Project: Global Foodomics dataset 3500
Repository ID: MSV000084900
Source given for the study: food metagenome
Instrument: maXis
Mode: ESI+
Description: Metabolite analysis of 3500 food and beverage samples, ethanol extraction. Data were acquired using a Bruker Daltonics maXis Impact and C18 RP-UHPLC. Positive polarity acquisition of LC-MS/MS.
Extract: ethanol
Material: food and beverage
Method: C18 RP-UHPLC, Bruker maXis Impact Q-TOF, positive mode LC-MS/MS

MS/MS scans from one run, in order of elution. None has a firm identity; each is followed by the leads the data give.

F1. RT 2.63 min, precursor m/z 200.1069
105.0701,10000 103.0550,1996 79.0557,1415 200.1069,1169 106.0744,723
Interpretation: Tentative composition C13H14NO+. This spectrum alone may not be enough to confirm it.
Peak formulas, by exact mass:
- 103.0550 C8H7+ (C5H7NO lost)
- 105.0701 C8H9+ (C5H5NO lost)
- 200.1069 precursor

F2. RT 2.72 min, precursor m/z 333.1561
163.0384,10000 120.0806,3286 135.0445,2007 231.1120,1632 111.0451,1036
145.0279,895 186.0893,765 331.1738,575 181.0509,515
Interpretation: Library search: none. Tentative formulas, best first: C16H21N4O4+ 0.69. The first would be C16H20N4O4 as [M+H]+. Assuming C16H21N4O4+: fragment formulas: 231.1120 C13H15N2O2+, 163.0384 C9H7O3+, 145.0279 C9H5O2+, 135.0445 C8H7O2+, 120.0806 C8H10N+.

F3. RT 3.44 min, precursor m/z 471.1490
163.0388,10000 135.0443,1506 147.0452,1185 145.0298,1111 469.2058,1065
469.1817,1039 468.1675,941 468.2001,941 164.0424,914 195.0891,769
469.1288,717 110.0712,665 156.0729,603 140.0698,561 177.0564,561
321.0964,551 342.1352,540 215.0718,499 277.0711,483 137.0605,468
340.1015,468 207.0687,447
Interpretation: C21H27O12+; most likely C21H26O12 as [M+H]+. No structure assigned.
Peak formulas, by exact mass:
- 135.0443 C8H7O2+
- 137.0605 C8H9O2+
- 163.0388 C9H7O3+
- 277.0711 C14H13O6+
- 321.0964 C16H17O7+

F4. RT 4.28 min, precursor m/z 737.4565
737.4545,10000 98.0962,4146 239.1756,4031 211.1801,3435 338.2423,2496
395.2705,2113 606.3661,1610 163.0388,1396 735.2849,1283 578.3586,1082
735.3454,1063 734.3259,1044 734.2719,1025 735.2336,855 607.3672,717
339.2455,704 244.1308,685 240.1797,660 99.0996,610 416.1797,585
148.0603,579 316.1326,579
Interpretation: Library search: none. No confident formula. Low-mass fragments fit 98.0962 C6H12N+.

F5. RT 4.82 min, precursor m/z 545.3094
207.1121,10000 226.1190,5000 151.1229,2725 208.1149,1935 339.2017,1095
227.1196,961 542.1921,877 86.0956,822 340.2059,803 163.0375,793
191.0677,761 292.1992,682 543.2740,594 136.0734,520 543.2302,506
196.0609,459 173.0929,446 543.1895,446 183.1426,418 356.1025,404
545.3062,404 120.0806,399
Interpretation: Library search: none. No confident formula. Low-mass fragments fit 151.1229 C9H15N2+, 86.0956 C5H12N+.

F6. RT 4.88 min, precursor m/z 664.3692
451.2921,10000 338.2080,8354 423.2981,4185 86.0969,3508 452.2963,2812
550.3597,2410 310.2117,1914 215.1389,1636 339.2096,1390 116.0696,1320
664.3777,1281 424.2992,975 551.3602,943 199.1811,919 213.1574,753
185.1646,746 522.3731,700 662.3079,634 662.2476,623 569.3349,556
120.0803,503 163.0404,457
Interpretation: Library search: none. No confident formula. Low-mass fragments fit 120.0803 C8H10N+, 116.0696 C5H10NO2+, 86.0969 C5H12N+. Possible markers: 86.0969 (leucine or isoleucine immonium).
